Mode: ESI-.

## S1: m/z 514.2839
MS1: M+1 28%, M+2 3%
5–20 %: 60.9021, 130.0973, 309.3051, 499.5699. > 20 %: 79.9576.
Tentatively Taurocholic acid, CC(CCC(=O)NCCS(=O)(=O)O)C1CCC2C3C(O)CC4CC(O)CCC4(C)C3CC(O)C12C or a related isomer (C26H45NO7S, [M-H]-). RT 348 s. CE 53.
Structure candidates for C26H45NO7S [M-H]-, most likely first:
Taurocholic acid, CC(CCC(=O)NCCS(=O)(=O)O)C1CCC2C3C(O)CC4CC(O)CCC4(C)C3CC(O)C12C 0.27
other 0.73

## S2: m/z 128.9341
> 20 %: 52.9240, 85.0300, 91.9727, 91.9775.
Likely inorganic or metal-containing ion. The spectrum may be mixed. RT 348 s. CE 53.

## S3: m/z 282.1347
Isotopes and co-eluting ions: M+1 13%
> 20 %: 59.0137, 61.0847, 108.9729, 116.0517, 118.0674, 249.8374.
Best ion formula, uncertain: C14H20NO5-. A better scan would help confirm this. RT 351 s. CE 53.
Fragment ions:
m/z 118.0674 C8H8N-
m/z 116.0517 C8H6N-
m/z 59.0137 C2H3O2-

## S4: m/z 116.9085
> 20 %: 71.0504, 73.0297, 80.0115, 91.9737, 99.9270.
Likely inorganic or metal-containing ion. A better scan would help confirm this. The spectrum may be mixed. RT 351 s. CE 53.

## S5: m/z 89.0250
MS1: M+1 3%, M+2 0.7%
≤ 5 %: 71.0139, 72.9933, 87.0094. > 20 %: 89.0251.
Ion C3H5O3-, likely [M-H]- of C3H6O3; structure open. RT 354 s. CE 53.
Fragment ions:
m/z 89.0251 C3H5O3- (precursor)
m/z 72.9933 C2HO3-
m/z 71.0139 C3H3O2-
Structure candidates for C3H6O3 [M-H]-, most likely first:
Lactic acid, CC(O)C(=O)O 0.12
1,1-dihydroxypropan-2-one, CC(=O)C(O)O 0.08
Dihydroxyacetone, O=C(CO)CO 0.06
prop-2-ene-1,1,2-triol, C=C(O)C(O)O 0.05
3,3-dihydroxypropanal, O=CCC(O)O 0.04
other 0.65

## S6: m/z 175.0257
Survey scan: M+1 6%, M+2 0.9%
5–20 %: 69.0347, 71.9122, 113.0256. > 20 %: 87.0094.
Best ion formula, uncertain: C6H7O6-. RT 357 s. CE 53.
Fragment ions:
m/z 113.0256 C5H5O3-
m/z 87.0094 C3H3O3-
m/z 69.0347 C4H5O-

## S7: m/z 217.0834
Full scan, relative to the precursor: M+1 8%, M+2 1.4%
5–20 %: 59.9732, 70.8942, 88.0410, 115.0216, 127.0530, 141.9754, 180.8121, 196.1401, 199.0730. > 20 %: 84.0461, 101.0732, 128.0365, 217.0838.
Tentatively N-lactoylglutamine, CC(O)C(=O)NC(CCC(N)=O)C(=O)O (C8H14N2O5, [M-H]-). Class: Carboxylic acids and derivatives. A better scan would help confirm this. RT 357 s. CE 53.
Fragment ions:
m/z 217.0838 C8H13N2O5- (precursor)
m/z 199.0730 C8H11N2O4-
m/z 128.0365 C5H6NO3-
m/z 101.0732 C4H9N2O-
m/z 88.0410 C3H6NO2-
m/z 84.0461 C4H6NO-
Structure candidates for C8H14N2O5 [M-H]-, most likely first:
N-lactoylglutamine, CC(O)C(=O)NC(CCC(N)=O)C(=O)O 0.61
other 0.39

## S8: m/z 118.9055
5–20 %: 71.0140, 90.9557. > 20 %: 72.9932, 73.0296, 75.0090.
Unassigned. The spectrum may be mixed. RT 358 s. CE 53.

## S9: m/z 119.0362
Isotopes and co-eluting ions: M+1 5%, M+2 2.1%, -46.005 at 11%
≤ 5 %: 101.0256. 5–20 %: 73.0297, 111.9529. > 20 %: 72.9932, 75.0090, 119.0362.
No confident match or formula. RT 361 s. CE 53.

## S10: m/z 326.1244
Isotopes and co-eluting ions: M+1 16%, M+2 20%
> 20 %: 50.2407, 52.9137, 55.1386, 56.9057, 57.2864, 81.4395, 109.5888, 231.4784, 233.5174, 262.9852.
Best ion formula, uncertain: C15H20NO7-. A better scan would help confirm this. Some main peaks are unassigned, so the spectrum may be mixed. RT 361 s. CE 53.

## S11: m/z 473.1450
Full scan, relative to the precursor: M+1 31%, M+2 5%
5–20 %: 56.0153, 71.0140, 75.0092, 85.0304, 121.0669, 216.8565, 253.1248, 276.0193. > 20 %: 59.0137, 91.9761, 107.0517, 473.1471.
Ion C24H25O10-, likely [M-H]- of C24H26O10; structure open. A better scan would help confirm this. RT 361 s. CE 53.
Fragment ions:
m/z 473.1471 C24H25O10- (precursor)
m/z 253.1248 C17H17O2-
m/z 121.0669 C8H9O-
m/z 85.0304 C4H5O2-
m/z 75.0092 C2H3O3-
m/z 71.0140 C3H3O2-
m/z 59.0137 C2H3O2-
Structure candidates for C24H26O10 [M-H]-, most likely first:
Enterolactone 3''-glucuronide, O=C1OCC(Cc2cccc(OC3OC(C(=O)O)C(O)C(O)C3O)c2)C1Cc1cccc(O)c1 0.33
Enterolactone 3'-glucuronide, O=C1OCC(Cc2cccc(O)c2)C1Cc1cccc(OC2OC(C(=O)O)C(O)C(O)C2O)c1 0.15
other 0.52

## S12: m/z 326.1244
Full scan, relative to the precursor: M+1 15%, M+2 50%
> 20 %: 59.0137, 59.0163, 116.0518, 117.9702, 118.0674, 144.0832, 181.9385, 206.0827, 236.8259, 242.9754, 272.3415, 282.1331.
Best ion formula, uncertain: C15H20NO7-. A better scan would help confirm this. RT 364 s. CE 53.
Fragment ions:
m/z 206.0827 C11H12NO3-
m/z 144.0832 C10H10N-
m/z 118.0674 C8H8N-
m/z 116.0518 C8H6N-
m/z 59.0137 C2H3O2-

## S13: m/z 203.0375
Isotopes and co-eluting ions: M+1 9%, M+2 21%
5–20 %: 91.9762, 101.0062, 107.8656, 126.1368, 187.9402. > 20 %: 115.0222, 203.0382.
Ranked ion formulas (unconfirmed): C8H11O4S-, score 0.18. RT 364 s. CE 53.

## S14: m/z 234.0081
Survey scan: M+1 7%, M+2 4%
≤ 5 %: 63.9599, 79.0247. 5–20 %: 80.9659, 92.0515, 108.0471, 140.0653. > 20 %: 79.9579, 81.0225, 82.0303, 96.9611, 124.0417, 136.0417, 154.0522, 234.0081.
Best ion formula, uncertain: C7H8NO6S-. RT 364 s. CE 53.
Fragment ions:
m/z 234.0081 C7H8NO6S- (precursor)
m/z 154.0522 C7H8NO3-
m/z 136.0417 C7H6NO2-
m/z 124.0417 C6H6NO2-
m/z 96.9611 HO4S-
m/z 92.0515 C6H6N-
m/z 82.0303 C4H4NO-
m/z 81.0225 C4H3NO-•
m/z 80.9659 HO3S-

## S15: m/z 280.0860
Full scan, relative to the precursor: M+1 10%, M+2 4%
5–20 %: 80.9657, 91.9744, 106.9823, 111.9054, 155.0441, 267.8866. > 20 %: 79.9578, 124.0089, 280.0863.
Reads as calcium adduct ion (CaC12H18NO4-). RT 365 s. CE 53.

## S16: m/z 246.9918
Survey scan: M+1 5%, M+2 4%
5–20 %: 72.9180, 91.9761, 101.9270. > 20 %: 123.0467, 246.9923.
Ion formula C8H7O7S-; adduct and structure open. A better scan would help confirm this. Some main peaks are unassigned, so the spectrum may be mixed. RT 368 s. CE 53.

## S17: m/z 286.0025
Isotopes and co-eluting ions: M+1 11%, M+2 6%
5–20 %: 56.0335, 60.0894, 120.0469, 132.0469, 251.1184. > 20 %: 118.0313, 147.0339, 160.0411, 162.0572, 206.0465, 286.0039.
Ion C10H8NO7S-, likely [M-H]- of C10H9NO7S; structure open. RT 371 s. CE 53.
Fragment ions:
m/z 286.0039 C10H8NO7S- (precursor)
m/z 206.0465 C10H8NO4-
m/z 162.0572 C9H8NO2-
m/z 160.0411 C9H6NO2-
m/z 147.0339 C8H5NO2-•
m/z 132.0469 C8H6NO-
Structure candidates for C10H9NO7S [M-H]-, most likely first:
O=C(O)CC1C(=O)Nc2ccc(OS(=O)(=O)O)cc21 (in silico) 0.14
other 0.86

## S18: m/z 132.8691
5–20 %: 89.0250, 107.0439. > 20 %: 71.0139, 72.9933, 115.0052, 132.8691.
No confident match or formula. The spectrum may be mixed. RT 371 s. CE 53.

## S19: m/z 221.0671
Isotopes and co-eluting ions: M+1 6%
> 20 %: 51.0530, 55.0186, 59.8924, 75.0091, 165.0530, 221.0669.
Best ion formula, uncertain: C8H13O7-. A better scan would help confirm this. RT 371 s. CE 53.

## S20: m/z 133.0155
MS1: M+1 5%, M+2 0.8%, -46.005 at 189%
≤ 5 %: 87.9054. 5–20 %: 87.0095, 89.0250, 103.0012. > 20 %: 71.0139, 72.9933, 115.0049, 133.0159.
Losses from the precursor: H2O to 115.0049. RT 374 s. CE 53.

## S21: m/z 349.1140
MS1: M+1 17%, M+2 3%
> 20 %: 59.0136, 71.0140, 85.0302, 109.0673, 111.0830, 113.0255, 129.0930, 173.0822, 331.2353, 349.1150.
Best ion formula, uncertain: C14H21O10-. RT 374 s. CE 53.
Fragment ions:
m/z 349.1150 C14H21O10- (precursor)
m/z 173.0822 C8H13O4-
m/z 129.0930 C7H13O2-
m/z 113.0255 C5H5O3-
m/z 85.0302 C4H5O2-
m/z 71.0140 C3H3O2-
m/z 59.0136 C2H3O2-
Structure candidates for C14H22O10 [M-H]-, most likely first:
O=C(O)CCCCCCC(=O)OC1OC(C(=O)O)C(O)C(O)C1O (in silico) 0.13
other 0.87

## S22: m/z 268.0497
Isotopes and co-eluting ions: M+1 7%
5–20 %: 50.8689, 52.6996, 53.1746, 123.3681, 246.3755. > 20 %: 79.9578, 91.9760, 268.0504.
Likely inorganic or metal-containing ion. RT 378 s. CE 53.

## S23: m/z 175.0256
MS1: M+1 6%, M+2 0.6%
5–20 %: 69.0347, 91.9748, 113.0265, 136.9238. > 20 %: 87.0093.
Best ion formula, uncertain: C6H7O6-. RT 380 s. CE 53.
Fragment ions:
m/z 87.0093 C3H3O3-
m/z 69.0347 C4H5O-

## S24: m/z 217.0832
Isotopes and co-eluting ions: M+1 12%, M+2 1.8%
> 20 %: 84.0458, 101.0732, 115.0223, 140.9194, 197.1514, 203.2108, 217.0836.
Best ion formula, uncertain: C8H13N2O5-. A better scan would help confirm this. RT 381 s. CE 53.

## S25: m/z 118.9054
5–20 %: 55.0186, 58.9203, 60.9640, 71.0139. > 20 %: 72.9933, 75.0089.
Unassigned. The spectrum may be mixed. RT 381 s. CE 53.

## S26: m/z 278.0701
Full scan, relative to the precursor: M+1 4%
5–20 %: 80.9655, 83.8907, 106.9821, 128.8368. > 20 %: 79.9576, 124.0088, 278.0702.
Best ion formula, uncertain: C10H16NO6S-. RT 381 s. CE 53.
Fragment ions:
m/z 278.0702 C10H16NO6S- (precursor)
m/z 124.0088 C2H6NO3S-
m/z 106.9821 C2H3O3S-
m/z 80.9655 HO3S-

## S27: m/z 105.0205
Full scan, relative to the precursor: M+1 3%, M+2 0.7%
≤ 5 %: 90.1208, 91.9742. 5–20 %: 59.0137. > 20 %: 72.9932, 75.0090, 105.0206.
Not annotated. RT 384 s. CE 53.

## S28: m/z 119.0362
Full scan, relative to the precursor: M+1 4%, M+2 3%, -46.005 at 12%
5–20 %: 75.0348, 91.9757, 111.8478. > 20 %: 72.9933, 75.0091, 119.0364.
Unassigned. RT 384 s. CE 53.

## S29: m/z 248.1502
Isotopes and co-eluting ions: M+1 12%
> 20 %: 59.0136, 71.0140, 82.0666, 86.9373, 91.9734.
Best ion formula, uncertain: C11H22NO5-. RT 385 s. CE 53.
Fragment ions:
m/z 82.0666 C5H8N-
m/z 71.0140 C3H3O2-
m/z 59.0136 C2H3O2-
Structure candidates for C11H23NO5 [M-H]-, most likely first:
2-(6-aminohexoxy)-5-(hydroxymethyl)oxolane-3,4-diol, NCCCCCCOC1OC(CO)C(O)C1O 0.12
other 0.88

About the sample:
Source: Rattus norvegicus
Instrument: Thermo Q Exactive Orbitrap
Study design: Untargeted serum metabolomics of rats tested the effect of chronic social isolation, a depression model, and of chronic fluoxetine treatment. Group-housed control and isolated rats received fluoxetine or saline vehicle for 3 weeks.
Sample metadata: health: control (group housed); material: serum; treatment: fluoxetine; dose: 15 mg/kg/day; time: 3 weeks treatment
Dataset: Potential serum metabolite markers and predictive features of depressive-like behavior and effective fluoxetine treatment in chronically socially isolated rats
